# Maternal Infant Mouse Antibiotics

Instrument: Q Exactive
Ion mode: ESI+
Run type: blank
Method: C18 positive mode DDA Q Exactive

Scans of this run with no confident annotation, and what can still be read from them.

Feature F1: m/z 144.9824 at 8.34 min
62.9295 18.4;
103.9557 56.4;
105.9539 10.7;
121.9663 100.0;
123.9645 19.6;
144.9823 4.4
Likely inorganic or metal-containing ion.

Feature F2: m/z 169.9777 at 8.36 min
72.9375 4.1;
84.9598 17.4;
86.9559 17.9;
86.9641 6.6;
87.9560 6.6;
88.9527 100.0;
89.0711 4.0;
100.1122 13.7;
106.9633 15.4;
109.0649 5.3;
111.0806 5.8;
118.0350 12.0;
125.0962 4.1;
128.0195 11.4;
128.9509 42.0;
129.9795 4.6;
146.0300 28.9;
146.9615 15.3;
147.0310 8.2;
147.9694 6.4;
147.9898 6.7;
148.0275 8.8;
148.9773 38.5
Likely iron adduct ion: FeC4H6N2O2+. This scan alone may not settle the call.

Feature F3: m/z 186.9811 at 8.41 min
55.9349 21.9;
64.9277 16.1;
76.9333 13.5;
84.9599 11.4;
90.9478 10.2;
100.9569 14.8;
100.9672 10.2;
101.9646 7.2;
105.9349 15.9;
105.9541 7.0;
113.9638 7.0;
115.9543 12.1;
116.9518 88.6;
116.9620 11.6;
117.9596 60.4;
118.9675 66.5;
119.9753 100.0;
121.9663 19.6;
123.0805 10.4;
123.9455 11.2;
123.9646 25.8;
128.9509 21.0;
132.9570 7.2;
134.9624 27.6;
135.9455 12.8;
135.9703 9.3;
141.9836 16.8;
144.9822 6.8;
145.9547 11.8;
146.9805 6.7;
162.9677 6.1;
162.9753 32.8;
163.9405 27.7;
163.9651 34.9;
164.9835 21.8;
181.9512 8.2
Likely inorganic or metal-containing ion.

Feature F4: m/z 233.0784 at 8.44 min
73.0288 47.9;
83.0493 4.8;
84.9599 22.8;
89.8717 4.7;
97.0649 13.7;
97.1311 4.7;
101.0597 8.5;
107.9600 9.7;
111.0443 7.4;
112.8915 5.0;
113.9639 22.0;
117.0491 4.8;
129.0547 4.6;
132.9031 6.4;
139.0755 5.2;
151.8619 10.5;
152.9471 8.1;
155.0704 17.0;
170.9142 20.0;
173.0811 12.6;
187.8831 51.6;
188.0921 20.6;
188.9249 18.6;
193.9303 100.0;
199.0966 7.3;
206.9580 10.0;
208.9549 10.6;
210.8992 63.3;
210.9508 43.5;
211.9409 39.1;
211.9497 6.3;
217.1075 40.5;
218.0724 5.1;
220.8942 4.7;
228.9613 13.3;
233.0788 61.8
Ion formula C11H14NaO4+; adduct and structure open. Another ion of the same compound would help confirm this. Some main peaks are unassigned, so the spectrum may be mixed.

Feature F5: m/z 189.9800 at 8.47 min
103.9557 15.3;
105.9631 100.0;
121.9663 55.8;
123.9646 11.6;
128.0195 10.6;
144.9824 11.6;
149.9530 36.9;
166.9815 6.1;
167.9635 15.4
Likely inorganic or metal-containing ion.

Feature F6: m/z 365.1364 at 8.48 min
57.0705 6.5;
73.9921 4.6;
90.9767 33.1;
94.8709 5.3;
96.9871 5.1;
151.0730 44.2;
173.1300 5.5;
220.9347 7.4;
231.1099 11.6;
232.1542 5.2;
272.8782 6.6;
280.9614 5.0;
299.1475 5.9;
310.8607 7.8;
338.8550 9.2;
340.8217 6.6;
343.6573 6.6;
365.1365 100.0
Tentative composition C20H22NaO5+. Another ion of the same compound would help confirm this.

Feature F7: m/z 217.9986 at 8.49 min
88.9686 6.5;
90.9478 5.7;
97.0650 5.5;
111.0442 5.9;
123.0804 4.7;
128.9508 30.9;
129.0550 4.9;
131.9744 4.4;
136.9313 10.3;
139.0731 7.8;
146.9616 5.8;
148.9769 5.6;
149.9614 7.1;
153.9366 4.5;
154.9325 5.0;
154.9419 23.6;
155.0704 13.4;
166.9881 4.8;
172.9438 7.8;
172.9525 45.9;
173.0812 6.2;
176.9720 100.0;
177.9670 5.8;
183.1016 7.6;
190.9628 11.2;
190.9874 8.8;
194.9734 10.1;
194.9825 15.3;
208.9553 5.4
Likely inorganic or metal-containing ion.

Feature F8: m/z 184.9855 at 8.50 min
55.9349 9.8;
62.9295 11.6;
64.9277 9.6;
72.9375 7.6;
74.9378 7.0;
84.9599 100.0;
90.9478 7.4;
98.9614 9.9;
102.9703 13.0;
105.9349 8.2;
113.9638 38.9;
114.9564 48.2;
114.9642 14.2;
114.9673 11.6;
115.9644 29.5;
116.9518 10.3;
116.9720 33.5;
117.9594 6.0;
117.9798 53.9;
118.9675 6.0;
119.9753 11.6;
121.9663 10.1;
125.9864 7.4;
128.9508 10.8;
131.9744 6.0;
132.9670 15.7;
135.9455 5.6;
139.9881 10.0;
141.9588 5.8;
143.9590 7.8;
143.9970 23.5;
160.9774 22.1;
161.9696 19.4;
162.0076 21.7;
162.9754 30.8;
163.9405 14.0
Likely inorganic or metal-containing ion.

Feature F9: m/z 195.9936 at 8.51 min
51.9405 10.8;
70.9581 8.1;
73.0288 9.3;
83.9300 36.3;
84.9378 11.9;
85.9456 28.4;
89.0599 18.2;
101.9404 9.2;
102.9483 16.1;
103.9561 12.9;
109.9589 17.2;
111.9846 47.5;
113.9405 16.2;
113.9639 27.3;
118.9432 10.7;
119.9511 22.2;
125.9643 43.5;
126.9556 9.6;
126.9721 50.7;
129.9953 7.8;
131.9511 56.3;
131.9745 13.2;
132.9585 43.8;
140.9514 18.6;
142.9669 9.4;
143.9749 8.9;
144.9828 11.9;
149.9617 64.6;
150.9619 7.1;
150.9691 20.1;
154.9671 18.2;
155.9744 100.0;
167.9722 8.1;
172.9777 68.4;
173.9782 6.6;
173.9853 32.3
Likely inorganic or metal-containing ion.

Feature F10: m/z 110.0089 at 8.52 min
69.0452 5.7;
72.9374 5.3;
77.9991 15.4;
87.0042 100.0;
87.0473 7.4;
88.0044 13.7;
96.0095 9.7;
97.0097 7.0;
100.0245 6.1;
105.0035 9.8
Likely magnesium adduct ion: MgC3H4NO2+.

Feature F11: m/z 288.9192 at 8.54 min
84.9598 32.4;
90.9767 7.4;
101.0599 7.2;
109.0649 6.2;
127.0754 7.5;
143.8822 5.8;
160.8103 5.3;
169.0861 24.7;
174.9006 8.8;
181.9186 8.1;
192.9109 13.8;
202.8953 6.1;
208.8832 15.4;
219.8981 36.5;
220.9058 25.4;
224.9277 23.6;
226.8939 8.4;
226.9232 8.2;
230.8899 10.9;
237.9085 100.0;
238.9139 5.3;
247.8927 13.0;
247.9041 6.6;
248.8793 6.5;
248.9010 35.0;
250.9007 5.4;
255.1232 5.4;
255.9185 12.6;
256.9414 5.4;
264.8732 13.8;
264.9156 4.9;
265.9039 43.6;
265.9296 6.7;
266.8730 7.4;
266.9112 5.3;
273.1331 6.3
Likely inorganic or metal-containing ion.

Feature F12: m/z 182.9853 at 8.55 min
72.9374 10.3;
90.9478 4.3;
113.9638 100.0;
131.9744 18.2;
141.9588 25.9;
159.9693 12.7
Likely inorganic or metal-containing ion.

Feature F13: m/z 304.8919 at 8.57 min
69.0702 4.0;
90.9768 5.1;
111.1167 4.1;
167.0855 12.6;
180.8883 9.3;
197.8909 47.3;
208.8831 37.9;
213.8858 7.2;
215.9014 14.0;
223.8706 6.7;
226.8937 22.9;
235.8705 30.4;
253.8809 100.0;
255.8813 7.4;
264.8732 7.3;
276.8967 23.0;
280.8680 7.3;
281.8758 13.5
Likely inorganic or metal-containing ion.

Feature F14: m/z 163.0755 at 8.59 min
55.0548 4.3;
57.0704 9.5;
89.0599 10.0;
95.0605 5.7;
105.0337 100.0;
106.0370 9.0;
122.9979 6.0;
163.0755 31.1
Ion formula C10H11O2+; adduct and structure open. This scan alone may not settle the call.
Fragment ions: 55.0548 C4H7+ (C6H4O2 lost) | 105.0337 C7H5O+ (C3H6O lost) | 163.0755 precursor
Possible structures (probability): CC(C)C(=O)c1ccc(O)c(O)c1 as [M+H-H2O]+ (0.30) | Allyl benzoate, C=CCOC(=O)c1ccccc1 as [M+H]+ (0.06) | Benzoylacetone, CC(=O)CC(=O)c1ccccc1 as [M+H]+ (0.05) | something else (0.59)

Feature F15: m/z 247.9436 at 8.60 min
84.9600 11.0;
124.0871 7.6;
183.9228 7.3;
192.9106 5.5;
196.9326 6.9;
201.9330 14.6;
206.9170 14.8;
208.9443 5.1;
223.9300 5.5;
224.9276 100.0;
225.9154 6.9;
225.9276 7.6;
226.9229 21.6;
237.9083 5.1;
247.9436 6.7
Likely inorganic or metal-containing ion.

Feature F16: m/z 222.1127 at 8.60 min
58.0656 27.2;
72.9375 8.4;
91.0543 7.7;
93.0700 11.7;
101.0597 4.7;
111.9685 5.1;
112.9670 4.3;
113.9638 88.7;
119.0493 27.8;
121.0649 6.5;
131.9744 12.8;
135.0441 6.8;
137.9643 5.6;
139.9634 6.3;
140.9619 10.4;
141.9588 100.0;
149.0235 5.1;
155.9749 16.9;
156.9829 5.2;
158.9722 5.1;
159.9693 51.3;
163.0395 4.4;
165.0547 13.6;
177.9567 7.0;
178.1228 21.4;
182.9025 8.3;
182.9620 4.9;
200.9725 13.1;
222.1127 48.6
Tentative composition C12H16NO3+. Some main peaks are unassigned, so the spectrum may be mixed.
